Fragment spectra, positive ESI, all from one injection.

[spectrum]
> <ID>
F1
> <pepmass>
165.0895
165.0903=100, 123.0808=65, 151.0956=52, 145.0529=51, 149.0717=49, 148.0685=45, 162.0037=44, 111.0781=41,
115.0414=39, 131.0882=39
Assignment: Low-mass fragments fit 123.0808 C8H11O+. tR 2.3 min.

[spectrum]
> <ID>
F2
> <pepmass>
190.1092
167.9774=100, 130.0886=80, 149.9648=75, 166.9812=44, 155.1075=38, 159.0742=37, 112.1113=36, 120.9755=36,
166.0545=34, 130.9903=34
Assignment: Neutral losses: C2H4O2 to 130.0886. Low-mass fragments fit 112.1113 C7H14N+. tR 1.9 min.

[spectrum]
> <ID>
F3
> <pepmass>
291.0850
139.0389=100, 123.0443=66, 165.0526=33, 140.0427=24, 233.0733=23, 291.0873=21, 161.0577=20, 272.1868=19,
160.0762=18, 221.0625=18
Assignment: Ion formula probably C15H15O6+. This scan alone may not settle the call. Some main peaks are unassigned, so the spectrum may be mixed. tR 2.3 min.

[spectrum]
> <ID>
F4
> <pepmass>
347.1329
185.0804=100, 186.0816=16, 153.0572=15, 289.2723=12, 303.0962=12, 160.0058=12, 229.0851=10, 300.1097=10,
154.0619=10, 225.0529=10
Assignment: Ion C15H23O9+, likely [M+H]+ of C15H22O9; structure open. This scan alone may not settle the call. (p = 0.76). tR 2.3 min.
Peak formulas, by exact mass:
  229.0851 C14H13O3+
  185.0804 C9H13O4+
  154.0619 C8H10O3+•

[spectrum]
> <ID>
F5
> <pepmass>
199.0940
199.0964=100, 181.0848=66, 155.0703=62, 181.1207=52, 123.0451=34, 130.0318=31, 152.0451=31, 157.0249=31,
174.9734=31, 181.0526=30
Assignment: Low-mass fragments fit 152.0451 C6H6N3O2+. tR 2.3 min.

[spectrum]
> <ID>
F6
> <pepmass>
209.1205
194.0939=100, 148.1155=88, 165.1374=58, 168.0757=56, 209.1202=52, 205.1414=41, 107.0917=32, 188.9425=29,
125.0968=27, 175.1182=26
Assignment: No confident match or formula. tR 1.8 min.

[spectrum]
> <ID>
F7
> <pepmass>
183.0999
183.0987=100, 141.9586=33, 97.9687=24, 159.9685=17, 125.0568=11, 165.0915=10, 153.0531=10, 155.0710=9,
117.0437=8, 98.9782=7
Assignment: Ion formula probably C8H16NaO3+. tR 1.9 min.

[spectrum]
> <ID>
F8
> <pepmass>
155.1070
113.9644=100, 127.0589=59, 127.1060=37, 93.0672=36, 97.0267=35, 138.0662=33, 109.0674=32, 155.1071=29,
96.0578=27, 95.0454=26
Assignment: Ion formula C9H15O2+; adduct and structure open. This scan alone may not settle the call. Some main peaks are unassigned, so the spectrum may be mixed. tR 1.7 min.

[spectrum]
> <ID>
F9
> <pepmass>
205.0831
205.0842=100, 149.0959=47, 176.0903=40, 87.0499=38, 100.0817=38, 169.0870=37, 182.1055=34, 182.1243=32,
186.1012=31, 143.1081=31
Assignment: Ion formula probably C10H14NaO3+. This scan alone may not settle the call. Some main peaks are unassigned, so the spectrum may be mixed. tR 2.3 min.

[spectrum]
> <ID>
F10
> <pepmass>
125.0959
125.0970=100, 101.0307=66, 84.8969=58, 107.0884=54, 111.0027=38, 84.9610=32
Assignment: Ion formula probably C8H13O+. tR 1.8 min.

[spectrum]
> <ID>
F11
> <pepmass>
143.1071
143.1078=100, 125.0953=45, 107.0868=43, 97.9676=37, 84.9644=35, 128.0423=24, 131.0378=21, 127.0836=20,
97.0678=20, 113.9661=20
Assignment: Ion formula C8H15O2+; adduct and structure open. Some main peaks are unassigned, so the spectrum may be mixed. tR 1.9 min.

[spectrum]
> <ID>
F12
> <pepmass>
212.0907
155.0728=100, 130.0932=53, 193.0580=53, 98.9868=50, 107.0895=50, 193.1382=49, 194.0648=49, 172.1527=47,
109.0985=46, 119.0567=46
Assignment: Ion formula probably C8H15NNaO4+. Another ion of the same compound would help confirm this. Some main peaks are unassigned, so the spectrum may be mixed. tR 2.3 min.

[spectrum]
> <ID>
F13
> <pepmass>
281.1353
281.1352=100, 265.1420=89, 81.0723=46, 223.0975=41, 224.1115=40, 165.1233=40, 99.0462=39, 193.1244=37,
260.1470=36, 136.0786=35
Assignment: Low-mass fragments fit 165.1233 C6H17N2O3+. tR 1.7 min.

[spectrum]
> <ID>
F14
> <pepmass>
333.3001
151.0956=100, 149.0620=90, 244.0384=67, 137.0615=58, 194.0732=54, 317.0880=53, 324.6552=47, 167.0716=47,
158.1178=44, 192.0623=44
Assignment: Ion formula probably C19H41O4+. The call may need more than this one scan. Some main peaks are unassigned, so the spectrum may be mixed. tR 1.7 min.

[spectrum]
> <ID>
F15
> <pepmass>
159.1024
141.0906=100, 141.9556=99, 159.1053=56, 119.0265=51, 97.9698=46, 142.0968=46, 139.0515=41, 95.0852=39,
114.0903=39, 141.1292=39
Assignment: Neutral losses: H2O to 141.0906, CH2O2 + H2O to 95.0852. Low-mass fragments fit 95.0852 C7H11+. tR 1.7 min.

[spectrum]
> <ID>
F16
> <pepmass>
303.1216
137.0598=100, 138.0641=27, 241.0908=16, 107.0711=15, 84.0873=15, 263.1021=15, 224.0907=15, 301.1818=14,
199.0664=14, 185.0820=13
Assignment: Ion formula C17H19O5+; adduct and structure open. This scan alone may not settle the call. Some main peaks are unassigned, so the spectrum may be mixed. tR 2.3 min.

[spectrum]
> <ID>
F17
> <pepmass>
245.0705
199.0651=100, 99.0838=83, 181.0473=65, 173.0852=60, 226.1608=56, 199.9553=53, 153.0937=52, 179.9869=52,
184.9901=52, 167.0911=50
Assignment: Neutral losses: CH2O2 to 199.0651. tR 1.7 min.

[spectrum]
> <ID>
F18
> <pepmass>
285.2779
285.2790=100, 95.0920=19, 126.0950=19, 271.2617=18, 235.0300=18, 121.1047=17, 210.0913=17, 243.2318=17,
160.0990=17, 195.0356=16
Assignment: Ion formula probably C18H37O2+. This scan alone may not settle the call. Some main peaks are unassigned, so the spectrum may be mixed. tR 2.0 min.

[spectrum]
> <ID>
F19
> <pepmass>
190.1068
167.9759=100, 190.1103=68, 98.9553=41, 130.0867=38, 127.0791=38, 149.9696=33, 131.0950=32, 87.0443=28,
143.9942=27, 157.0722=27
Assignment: Low-mass fragments fit 130.0867 C6H12NO2+, 87.0443 C4H7O2+. tR 1.7 min.

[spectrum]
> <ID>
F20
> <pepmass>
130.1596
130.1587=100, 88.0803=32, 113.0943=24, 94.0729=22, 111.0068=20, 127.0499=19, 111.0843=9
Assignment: Ion formula probably C8H20N+. This scan alone may not settle the call. tR 2.4 min.

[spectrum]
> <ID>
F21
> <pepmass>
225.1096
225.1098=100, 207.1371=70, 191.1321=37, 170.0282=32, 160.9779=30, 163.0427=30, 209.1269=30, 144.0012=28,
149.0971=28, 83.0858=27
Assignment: Low-mass fragments fit 83.0858 C6H11+. tR 2.2 min.

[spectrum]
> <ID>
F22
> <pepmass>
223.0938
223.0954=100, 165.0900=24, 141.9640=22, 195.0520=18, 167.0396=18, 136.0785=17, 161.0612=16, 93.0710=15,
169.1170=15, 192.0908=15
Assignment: Ion formula probably C10H16NaO4+. This scan alone may not settle the call. Some main peaks are unassigned, so the spectrum may be mixed. tR 2.2 min.

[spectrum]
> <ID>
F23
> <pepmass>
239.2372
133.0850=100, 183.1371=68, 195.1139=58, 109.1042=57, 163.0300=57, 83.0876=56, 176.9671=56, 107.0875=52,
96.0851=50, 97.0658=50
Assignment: Ion formula probably C16H31O+. Some main peaks are unassigned, so the spectrum may be mixed. tR 2.1 min.

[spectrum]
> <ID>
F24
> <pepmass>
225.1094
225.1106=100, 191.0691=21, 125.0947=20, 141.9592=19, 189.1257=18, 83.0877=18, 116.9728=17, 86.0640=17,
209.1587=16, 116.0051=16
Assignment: Ion formula probably C10H18NaO4+. This scan alone may not settle the call. Some main peaks are unassigned, so the spectrum may be mixed. tR 1.8 min.

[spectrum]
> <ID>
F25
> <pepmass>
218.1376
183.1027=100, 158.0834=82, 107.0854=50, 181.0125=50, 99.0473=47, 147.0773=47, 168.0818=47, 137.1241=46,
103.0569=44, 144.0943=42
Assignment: Ion formula C10H20NO4+; adduct and structure open. This scan alone may not settle the call. Some main peaks are unassigned, so the spectrum may be mixed. tR 2.4 min.

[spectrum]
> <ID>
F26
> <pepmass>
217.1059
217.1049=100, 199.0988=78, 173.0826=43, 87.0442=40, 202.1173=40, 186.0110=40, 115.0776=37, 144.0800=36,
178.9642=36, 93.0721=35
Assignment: Low-mass fragments fit 144.0800 C10H10N+, 87.0442 C4H7O2+. tR 2.0 min.

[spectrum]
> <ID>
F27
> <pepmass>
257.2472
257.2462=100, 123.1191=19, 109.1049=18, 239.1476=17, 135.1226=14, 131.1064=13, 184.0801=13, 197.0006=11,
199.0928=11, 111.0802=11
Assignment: Ion formula probably C16H33O2+. Some main peaks are unassigned, so the spectrum may be mixed. tR 2.0 min.

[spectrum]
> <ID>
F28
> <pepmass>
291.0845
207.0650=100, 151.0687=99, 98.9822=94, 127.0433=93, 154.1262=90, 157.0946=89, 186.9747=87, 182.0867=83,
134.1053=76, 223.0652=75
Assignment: Ion formula probably C15H15O6+. This scan alone may not settle the call. Some main peaks are unassigned, so the spectrum may be mixed. tR 1.7 min.

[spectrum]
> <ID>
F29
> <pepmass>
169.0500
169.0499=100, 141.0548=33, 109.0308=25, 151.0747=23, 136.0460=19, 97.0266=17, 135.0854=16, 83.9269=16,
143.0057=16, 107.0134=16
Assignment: Ion formula C8H9O4+; adduct and structure open. Some main peaks are unassigned, so the spectrum may be mixed. tR 2.4 min.

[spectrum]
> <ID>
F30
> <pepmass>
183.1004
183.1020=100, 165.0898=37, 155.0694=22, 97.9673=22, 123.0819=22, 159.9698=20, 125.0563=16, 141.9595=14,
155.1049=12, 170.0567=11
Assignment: Ion formula C10H15O3+; adduct and structure open. This scan alone may not settle the call. tR 2.3 min.

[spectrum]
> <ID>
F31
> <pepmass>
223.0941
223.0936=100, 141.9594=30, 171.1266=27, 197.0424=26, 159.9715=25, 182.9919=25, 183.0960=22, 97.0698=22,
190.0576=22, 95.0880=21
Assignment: Ion formula probably C10H16NaO4+. This scan alone may not settle the call. Some main peaks are unassigned, so the spectrum may be mixed. tR 1.8 min.

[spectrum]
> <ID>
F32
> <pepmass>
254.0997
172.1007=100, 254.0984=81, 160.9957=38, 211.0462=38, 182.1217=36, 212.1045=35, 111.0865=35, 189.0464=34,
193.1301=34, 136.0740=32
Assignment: Ion formula probably C10H17NNaO5+. Another ion of the same compound would help confirm this. Some main peaks are unassigned, so the spectrum may be mixed. tR 1.8 min.

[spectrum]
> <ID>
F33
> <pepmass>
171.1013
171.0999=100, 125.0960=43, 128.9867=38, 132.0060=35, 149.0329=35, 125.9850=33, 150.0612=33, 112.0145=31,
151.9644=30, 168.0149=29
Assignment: Neutral losses: CH2O2 to 125.0960. tR 1.9 min.

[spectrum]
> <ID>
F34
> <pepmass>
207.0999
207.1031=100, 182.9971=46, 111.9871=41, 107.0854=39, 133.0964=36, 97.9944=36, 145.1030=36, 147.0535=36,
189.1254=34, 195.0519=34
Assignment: Low-mass fragments fit 107.0854 C8H11+. tR 2.4 min.

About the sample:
Species: Homo sapiens
Acquired on: maXis
Study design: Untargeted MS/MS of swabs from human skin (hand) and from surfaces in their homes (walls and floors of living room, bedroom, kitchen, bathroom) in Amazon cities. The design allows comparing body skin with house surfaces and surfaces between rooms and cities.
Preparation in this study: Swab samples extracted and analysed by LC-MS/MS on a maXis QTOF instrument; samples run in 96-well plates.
Run details: material: skin of right hand
Dataset: Amazon skin and environmental samples
